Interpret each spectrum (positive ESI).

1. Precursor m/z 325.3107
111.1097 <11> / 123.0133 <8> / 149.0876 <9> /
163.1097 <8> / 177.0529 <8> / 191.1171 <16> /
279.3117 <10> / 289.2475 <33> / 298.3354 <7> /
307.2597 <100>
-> The ion is C21H41O2+. A better scan would help confirm this. Much of the strong signal is not assigned to this ion. Observed at 1638 s.

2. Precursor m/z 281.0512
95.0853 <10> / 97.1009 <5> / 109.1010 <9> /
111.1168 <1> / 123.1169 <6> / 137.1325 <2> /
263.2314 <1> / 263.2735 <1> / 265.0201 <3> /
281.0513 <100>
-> Not annotated. Observed at 1638 s.

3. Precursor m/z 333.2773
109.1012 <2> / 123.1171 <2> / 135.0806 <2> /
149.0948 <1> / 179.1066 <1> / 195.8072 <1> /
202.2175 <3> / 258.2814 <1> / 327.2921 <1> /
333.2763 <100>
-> Best ion formula, uncertain: C20H38NaO2+. This ion alone may not settle the call. Observed at 1612 s.

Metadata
Source: Homo sapiens
Acquired on: LTQ Orbitrap Velos
Time: 0 h
Treatment: icMERS-CoV infection
Material: primary lung fibroblasts
Method: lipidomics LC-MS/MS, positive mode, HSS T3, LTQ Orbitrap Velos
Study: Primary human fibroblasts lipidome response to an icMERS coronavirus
